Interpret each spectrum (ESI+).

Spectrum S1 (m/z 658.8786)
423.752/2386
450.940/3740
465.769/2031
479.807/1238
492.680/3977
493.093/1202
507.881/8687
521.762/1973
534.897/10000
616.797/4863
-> Reads as inorganic or metal-containing ion. Estimated probability 0.65. Retention 53.9 min.

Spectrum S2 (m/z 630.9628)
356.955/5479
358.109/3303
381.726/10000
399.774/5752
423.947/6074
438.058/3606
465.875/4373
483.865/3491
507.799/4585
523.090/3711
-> Reads as inorganic or metal-containing ion. Estimated probability 0.65. Retention 53.9 min.

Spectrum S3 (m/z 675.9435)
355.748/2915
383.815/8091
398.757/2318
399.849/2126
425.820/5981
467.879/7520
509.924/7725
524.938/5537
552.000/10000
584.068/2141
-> Reads as inorganic or metal-containing ion. Estimated probability 0.65. Retention 53.9 min.

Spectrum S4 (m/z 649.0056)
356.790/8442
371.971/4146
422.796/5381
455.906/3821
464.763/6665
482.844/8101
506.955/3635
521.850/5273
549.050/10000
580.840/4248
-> Reads as inorganic or metal-containing ion. Estimated probability 0.65. Retention 53.9 min.

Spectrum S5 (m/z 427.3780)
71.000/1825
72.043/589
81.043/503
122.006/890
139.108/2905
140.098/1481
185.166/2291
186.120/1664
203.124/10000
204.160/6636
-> The ion is C26H51O4+. A better scan would help confirm this. Much of the strong signal is not assigned to this ion. Retention 53.9 min.

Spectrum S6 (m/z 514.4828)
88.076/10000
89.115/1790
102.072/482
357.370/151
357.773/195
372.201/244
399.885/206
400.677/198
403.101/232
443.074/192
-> Tentative composition C31H64NO4+. Estimated probability 0.55. Retention 54.0 min.
Peaks:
  88.076 = C4H10NO+

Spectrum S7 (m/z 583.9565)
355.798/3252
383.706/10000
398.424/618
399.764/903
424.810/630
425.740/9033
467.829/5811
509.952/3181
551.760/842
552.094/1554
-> Reads as inorganic or metal-containing ion. Estimated probability 0.65. Retention 54.0 min.

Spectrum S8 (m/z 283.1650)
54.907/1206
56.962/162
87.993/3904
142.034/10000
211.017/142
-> Tentative composition C14H23N2O4+. A better scan would help confirm this. Much of the strong signal is not assigned to this ion. Retention 54.0 min.

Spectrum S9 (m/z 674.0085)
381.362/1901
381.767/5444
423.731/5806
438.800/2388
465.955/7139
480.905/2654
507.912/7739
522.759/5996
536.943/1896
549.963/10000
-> Reads as inorganic or metal-containing ion. Estimated probability 0.65. Retention 54.0 min.

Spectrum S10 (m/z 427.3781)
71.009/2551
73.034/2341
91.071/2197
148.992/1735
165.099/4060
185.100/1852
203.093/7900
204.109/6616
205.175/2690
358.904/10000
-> The ion is C26H51O4+. A better scan would help confirm this. Much of the strong signal is not assigned to this ion. Retention 54.0 min.

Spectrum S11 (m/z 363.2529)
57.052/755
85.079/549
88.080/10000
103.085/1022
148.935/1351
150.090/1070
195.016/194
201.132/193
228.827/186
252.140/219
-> The ion is C22H35O4+. A better scan would help confirm this. Much of the strong signal is not assigned to this ion. Retention 54.0 min.

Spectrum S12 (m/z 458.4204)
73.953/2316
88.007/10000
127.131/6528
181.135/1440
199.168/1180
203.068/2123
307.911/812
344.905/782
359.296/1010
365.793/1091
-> Tentative composition C27H56NO4+. Much of the strong signal is not assigned to this ion. Retention 54.0 min.

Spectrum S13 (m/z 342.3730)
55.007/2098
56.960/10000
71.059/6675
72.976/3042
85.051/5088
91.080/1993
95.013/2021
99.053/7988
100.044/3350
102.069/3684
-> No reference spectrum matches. No confident formula. Retention 54.0 min.

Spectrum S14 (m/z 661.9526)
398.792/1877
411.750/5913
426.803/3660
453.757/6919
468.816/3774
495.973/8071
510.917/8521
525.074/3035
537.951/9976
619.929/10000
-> Reads as inorganic or metal-containing ion. Estimated probability 0.65. Retention 54.0 min.

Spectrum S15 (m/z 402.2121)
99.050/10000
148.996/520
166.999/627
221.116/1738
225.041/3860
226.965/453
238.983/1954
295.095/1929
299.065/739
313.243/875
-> Reads as siloxane background ion. A better scan would help confirm this. Estimated probability 0.93. Retention 54.0 min.

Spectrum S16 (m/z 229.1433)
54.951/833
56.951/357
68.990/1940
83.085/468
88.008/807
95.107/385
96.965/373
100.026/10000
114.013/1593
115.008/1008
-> Tentative composition C12H21O4+. This ion alone may not settle the call. Much of the strong signal is not assigned to this ion. Retention 54.0 min.

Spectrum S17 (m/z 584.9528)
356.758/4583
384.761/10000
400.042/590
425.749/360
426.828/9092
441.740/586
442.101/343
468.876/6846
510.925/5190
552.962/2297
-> Reads as inorganic or metal-containing ion. Estimated probability 0.65. Retention 54.0 min.

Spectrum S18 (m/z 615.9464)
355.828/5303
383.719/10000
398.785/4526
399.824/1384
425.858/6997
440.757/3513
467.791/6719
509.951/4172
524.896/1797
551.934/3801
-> Reads as inorganic or metal-containing ion. Estimated probability 0.65. Retention 54.0 min.

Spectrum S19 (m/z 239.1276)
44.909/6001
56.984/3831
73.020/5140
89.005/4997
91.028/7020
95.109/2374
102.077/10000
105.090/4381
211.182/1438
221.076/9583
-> Tentative composition C13H19O4+. This ion alone may not settle the call. Much of the strong signal is not assigned to this ion. Retention 54.0 min.

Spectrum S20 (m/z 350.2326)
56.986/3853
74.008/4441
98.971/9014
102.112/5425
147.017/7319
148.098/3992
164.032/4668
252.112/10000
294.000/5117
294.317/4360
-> Tentative composition C20H32NO4+. Much of the strong signal is not assigned to this ion. Retention 54.0 min.

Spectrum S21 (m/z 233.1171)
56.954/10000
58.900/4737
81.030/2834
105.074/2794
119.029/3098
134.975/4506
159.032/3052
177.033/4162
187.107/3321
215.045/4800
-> Tentative composition C14H17O3+. Much of the strong signal is not assigned to this ion. Retention 54.0 min.

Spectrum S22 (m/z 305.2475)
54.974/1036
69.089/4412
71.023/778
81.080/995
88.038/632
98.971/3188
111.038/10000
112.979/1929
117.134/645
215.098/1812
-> Tentative composition C20H33O2+. Much of the strong signal is not assigned to this ion. Retention 54.0 min.

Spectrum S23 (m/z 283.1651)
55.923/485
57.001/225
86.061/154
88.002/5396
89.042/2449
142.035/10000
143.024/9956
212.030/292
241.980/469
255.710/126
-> Tentative composition C14H23N2O4+. A better scan would help confirm this. Estimated probability 0.73. Retention 54.0 min.
Peaks:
  88.002 = C2H2NO3+
Ranked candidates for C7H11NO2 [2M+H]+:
  1-morpholin-4-ylprop-2-en-1-one, C=CC(=O)N1CCOCC1 (0.24)
  something else (0.76)

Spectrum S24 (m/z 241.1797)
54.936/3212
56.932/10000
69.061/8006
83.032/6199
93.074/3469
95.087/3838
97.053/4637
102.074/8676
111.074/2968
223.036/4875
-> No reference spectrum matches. No confident formula. Retention 54.0 min.

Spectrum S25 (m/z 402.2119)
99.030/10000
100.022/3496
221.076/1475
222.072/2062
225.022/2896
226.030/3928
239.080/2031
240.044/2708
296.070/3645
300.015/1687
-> Reads as siloxane background ion. A better scan would help confirm this. Estimated probability 0.93. Retention 54.0 min.

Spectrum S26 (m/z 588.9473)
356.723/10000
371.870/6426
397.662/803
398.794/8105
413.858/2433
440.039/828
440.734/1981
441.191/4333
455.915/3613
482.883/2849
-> Reads as inorganic or metal-containing ion. Estimated probability 0.65. Retention 54.0 min.

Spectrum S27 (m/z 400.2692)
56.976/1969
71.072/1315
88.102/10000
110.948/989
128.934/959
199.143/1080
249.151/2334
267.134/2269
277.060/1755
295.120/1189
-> Tentative composition C21H38NO6+. Much of the strong signal is not assigned to this ion. Retention 54.0 min.

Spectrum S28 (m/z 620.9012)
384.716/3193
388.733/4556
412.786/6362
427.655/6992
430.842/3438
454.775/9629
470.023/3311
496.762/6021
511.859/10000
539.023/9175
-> Reads as inorganic or metal-containing ion. Estimated probability 0.65. Retention 54.0 min.

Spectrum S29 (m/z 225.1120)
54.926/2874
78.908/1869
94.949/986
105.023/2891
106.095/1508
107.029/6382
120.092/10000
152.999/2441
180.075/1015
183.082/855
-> The ion is C12H17O4+. A better scan would help confirm this. Much of the strong signal is not assigned to this ion. Retention 54.1 min.

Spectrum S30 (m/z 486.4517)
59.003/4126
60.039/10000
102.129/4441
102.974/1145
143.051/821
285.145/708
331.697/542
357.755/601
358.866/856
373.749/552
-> Tentative composition C29H60NO4+. Much of the strong signal is not assigned to this ion. Retention 54.1 min.

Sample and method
Species: Homo sapiens
MS platform: Orbitrap Eclipse
Material: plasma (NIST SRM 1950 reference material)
Method: MS/MS in quadrupole linear ion trap
Study: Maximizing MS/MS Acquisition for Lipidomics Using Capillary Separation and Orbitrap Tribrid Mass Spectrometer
Keywords: lipidomics, nanoLC, tribrid instrument
